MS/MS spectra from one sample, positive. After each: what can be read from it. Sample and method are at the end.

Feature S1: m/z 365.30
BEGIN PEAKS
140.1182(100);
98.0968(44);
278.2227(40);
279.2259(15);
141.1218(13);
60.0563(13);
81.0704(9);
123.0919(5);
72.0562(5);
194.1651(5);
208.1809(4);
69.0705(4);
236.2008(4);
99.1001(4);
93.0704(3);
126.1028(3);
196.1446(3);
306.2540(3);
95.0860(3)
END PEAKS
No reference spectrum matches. No confident formula. Fragments with one fitting formula: 140.1182 C7H14N3+, 123.0919 C7H11N2+, 98.0968 C6H12N+, 81.0704 C6H9+. Retention time: 4.5 min.

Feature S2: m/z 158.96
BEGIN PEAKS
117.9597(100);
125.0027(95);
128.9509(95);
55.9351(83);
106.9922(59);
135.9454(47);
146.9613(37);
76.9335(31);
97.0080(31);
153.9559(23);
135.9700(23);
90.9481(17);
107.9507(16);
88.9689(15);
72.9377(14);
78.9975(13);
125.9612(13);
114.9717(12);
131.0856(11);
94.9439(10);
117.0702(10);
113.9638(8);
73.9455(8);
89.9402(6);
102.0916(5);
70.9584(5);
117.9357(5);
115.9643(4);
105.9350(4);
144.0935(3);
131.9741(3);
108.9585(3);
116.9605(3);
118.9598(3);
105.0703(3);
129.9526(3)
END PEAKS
Likely calcium adduct ion: CaC4H2NO2Na+. Retention time: 4.5 min.

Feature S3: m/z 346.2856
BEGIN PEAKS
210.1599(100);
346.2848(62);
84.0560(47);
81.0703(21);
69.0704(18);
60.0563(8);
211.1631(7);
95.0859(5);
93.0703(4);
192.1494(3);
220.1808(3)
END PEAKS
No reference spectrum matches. No confident formula. Fragments with one fitting formula: 95.0859 C7H11+, 84.0560 C3H6N3+, 81.0703 C6H9+, 69.0704 C5H9+. Retention time: 4.5 min.

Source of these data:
Organism or sample type: Euphorbiaceae
MS platform: Q-Exactive Plus
Preparation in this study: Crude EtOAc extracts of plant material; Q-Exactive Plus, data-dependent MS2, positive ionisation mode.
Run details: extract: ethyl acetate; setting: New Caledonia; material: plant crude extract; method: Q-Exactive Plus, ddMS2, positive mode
Study: New Caledonian Euphorbiaceae part1
Keywords: euphorbiaceae, new-caledonia
Accession: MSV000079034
